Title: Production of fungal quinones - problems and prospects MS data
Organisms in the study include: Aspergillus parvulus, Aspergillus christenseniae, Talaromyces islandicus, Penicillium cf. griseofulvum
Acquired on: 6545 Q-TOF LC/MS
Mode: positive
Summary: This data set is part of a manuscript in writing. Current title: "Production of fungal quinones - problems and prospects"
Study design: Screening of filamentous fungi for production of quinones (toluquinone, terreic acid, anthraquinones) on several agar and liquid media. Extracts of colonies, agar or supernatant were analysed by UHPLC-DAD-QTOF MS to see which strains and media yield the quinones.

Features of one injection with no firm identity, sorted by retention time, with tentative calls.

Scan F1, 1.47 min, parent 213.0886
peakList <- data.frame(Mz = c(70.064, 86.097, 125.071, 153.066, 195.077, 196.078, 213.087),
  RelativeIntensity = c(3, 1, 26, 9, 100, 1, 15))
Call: Mass differences fit H2O to 195.077. [M+H]+ of C9H12N2O4; a weak lead is O=C(O)CC1NC(=O)C2CCCN2C1=O or something close to it. Class: Carboxylic acids and derivatives. Estimated probability 0.57.
Possible structures for C9H12N2O4 [M+H]+ (probability): O=C(O)CC1NC(=O)C2CCCN2C1=O 0.57; not listed 0.43

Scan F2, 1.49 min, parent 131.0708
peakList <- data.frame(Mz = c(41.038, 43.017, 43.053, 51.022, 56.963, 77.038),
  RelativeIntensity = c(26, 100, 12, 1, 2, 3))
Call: [M+H]+ of C6H10O3, probably Mevalolactone, CC1(O)CCOC(=O)C1. Class: Lactones. Estimated probability 0.76.
Possible structures for C6H10O3 [M+H]+ (probability): Mevalolactone, CC1(O)CCOC(=O)C1 0.76; 3-oxobutan-2-yl acetate, CC(=O)OC(C)C(C)=O 0.06; 3-Oxohexanoic acid, CCCC(=O)CC(=O)O 0.05; not listed 0.13

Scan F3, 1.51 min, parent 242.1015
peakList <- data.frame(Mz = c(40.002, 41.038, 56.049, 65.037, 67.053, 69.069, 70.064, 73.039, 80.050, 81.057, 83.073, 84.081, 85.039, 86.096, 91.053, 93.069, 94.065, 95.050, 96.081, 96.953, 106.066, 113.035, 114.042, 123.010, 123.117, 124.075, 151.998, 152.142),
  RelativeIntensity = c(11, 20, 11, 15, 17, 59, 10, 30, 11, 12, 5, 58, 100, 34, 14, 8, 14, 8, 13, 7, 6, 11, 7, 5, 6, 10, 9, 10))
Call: The ion is C9H17NNaO5+. A better scan would help confirm this. Estimated probability 0.98.

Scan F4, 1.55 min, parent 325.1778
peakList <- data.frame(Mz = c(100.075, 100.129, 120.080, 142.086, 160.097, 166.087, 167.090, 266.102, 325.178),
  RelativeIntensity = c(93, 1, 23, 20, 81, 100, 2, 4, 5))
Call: Likely formula C16H25N2O5 ([M]+, ion C16H25N2O5+). Class: Carboxylic acids and derivatives. A better scan would help confirm this. Estimated probability 0.90.
Possible structures for C16H25N2O5 [M]+ (probability): C[N+](C)(C)CC(O)CC(=O)NC(Cc1ccc(O)cc1)C(=O)O (in silico) 0.20; not listed 0.80

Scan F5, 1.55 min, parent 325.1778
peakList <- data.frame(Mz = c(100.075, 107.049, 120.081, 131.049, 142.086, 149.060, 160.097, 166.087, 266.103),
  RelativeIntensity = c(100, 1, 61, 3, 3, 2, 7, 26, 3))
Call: Likely formula C16H25N2O5 ([M]+, ion C16H25N2O5+). Class: Carboxylic acids and derivatives. A better scan would help confirm this. Estimated probability 0.90.
Possible structures for C16H25N2O5 [M]+ (probability): C[N+](C)(C)CC(O)CC(=O)NC(Cc1ccc(O)cc1)C(=O)O (in silico) 0.20; not listed 0.80

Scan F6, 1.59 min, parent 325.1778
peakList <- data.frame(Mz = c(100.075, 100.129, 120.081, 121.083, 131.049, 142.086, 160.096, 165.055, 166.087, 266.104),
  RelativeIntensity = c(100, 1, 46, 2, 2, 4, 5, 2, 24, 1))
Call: Likely formula C16H25N2O5 ([M]+, ion C16H25N2O5+). Class: Carboxylic acids and derivatives. A better scan would help confirm this. Estimated probability 0.89.
Possible structures for C16H25N2O5 [M]+ (probability): C[N+](C)(C)CC(O)CC(=O)NC(Cc1ccc(O)cc1)C(=O)O (in silico) 0.20; not listed 0.80

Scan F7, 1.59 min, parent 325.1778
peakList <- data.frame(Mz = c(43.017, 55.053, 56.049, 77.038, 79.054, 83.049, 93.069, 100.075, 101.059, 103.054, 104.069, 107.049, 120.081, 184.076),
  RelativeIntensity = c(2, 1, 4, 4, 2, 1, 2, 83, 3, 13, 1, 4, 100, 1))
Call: Likely formula C16H25N2O5 ([M]+, ion C16H25N2O5+). Class: Carboxylic acids and derivatives. A better scan would help confirm this. Estimated probability 0.89.
Possible structures for C16H25N2O5 [M]+ (probability): C[N+](C)(C)CC(O)CC(=O)NC(Cc1ccc(O)cc1)C(=O)O (in silico) 0.20; not listed 0.80

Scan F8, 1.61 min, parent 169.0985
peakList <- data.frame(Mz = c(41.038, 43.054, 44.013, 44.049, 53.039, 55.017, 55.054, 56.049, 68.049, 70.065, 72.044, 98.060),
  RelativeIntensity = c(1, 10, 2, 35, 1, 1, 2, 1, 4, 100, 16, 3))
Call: Tentatively Cyclo(-Ala-Pro), CC1N=C(O)C2CCCN2C1=O (C8H12N2O2, [M+H]+). Class: Carboxylic acids and derivatives. Estimated probability 0.66.
Possible structures for C8H12N2O2 [M+H]+ (probability): Cyclo(-Ala-Pro), CC1N=C(O)C2CCCN2C1=O 0.66; not listed 0.34

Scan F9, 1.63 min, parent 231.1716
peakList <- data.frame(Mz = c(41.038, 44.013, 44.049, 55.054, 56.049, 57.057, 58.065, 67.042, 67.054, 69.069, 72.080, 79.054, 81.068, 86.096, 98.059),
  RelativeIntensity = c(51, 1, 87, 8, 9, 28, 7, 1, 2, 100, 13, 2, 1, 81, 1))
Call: Likely formula C11H22N2O3 ([M+H]+, ion C11H23N2O3+). Class: Carboxylic acids and derivatives. Estimated probability 1.00.
Possible structures for C11H22N2O3 [M+H]+ (probability): H-Ile-Val-OH, CCC(C)C(N)C(=O)NC(C(=O)O)C(C)C 0.30; not listed 0.70

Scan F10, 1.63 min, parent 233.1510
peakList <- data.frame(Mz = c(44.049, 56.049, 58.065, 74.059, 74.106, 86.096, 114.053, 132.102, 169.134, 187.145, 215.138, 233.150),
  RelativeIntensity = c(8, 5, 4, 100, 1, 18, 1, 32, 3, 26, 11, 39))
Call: Mass differences fit H2O to 215.138, CH2O2 to 187.145. Likely formula C10H20N2O4 ([M+H]+, ion C10H21N2O4+). Class: Carboxylic acids and derivatives. Estimated probability 0.99.
Possible structures for C10H20N2O4 [M+H]+ (probability): Threonylleucine, CC(C)CC(NC(=O)C(N)C(C)O)C(=O)O 0.30; Thr-Ile, CCC(C)C(NC(=O)C(N)C(C)O)C(=O)O 0.10; not listed 0.60

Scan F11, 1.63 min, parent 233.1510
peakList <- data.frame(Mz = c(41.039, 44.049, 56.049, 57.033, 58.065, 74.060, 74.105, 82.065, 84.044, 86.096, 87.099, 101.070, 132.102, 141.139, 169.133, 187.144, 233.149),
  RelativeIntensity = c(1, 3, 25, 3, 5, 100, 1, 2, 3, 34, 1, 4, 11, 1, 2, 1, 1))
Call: Likely formula C10H20N2O4 ([M+H]+, ion C10H21N2O4+). Class: Carboxylic acids and derivatives. Estimated probability 0.99.
Possible structures for C10H20N2O4 [M+H]+ (probability): Threonylleucine, CC(C)CC(NC(=O)C(N)C(C)O)C(=O)O 0.30; Thr-Ile, CCC(C)C(NC(=O)C(N)C(C)O)C(=O)O 0.10; not listed 0.60

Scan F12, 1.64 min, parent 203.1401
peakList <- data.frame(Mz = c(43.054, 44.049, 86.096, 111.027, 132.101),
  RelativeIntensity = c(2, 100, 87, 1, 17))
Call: [M+H]+ of C9H18N2O3; a weak lead is Ala-Leu, CC(C)CC(NC(=O)C(C)N)C(=O)O or something close to it. Class: Carboxylic acids and derivatives. Estimated probability 0.52.
Possible structures for C9H18N2O3 [M+H]+ (probability): Ala-Leu, CC(C)CC(NC(=O)C(C)N)C(=O)O 0.52; not listed 0.48

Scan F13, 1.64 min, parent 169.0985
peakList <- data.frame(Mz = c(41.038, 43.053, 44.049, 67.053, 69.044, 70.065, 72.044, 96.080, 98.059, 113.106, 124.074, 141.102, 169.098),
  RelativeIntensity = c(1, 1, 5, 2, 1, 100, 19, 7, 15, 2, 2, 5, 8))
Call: Tentatively Cyclo(-Ala-Pro), CC1N=C(O)C2CCCN2C1=O (C8H12N2O2, [M+H]+). Class: Carboxylic acids and derivatives. Estimated probability 0.67.
Possible structures for C8H12N2O2 [M+H]+ (probability): Cyclo(-Ala-Pro), CC1N=C(O)C2CCCN2C1=O 0.67; not listed 0.33

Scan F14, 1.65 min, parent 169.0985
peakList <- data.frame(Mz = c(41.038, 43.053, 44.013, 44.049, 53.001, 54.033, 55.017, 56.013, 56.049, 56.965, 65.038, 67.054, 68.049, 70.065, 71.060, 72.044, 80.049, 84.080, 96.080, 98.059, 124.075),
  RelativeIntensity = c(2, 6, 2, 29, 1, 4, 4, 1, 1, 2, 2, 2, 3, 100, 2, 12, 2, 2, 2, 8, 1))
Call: Tentatively Cyclo(-Ala-Pro), CC1N=C(O)C2CCCN2C1=O (C8H12N2O2, [M+H]+). Class: Carboxylic acids and derivatives. Estimated probability 0.65.
Possible structures for C8H12N2O2 [M+H]+ (probability): Cyclo(-Ala-Pro), CC1N=C(O)C2CCCN2C1=O 0.65; not listed 0.35

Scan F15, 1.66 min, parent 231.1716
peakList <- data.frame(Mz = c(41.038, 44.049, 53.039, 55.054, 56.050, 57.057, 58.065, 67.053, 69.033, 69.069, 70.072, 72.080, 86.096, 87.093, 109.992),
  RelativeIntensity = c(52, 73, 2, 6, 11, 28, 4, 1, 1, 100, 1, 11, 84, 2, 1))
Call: Likely formula C11H22N2O3 ([M+H]+, ion C11H23N2O3+). Estimated probability 1.00.
Possible structures for C11H22N2O3 [M+H]+ (probability): H-Ile-Val-OH, CCC(C)C(N)C(=O)NC(C(=O)O)C(C)C 0.30; not listed 0.70

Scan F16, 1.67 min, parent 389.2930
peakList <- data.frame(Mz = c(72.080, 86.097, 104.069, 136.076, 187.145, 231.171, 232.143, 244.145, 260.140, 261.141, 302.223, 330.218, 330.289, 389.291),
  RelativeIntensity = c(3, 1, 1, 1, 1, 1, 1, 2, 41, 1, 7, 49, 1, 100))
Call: Mass differences fit C3H9N to 330.218. Tentative composition C22H37N4O2+. Estimated probability 0.79.

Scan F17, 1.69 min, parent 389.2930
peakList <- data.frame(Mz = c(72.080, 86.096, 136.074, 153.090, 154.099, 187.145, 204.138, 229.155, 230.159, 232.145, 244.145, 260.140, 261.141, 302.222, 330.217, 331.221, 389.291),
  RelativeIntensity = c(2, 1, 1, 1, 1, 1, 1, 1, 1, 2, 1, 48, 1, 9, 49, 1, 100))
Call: Mass differences fit C3H9N to 330.217. Tentative composition C22H37N4O2+. Estimated probability 0.79.

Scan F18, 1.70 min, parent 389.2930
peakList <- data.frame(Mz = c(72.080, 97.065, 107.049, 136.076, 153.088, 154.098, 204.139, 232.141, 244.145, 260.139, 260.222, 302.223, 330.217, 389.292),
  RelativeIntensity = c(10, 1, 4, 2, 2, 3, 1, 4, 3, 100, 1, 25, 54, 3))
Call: Mass differences fit C3H9N to 330.217. Tentative composition C22H37N4O2+. Estimated probability 0.79.

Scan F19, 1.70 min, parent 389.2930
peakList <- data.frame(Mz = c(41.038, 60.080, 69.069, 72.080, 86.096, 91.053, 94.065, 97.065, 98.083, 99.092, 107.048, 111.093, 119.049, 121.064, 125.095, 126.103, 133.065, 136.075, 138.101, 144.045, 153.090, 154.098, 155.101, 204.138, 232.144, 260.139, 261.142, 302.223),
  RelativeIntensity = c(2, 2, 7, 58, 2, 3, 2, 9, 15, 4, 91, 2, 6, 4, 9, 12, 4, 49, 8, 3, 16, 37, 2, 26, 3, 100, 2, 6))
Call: Tentative composition C22H37N4O2+. A better scan would help confirm this. Estimated probability 0.78.
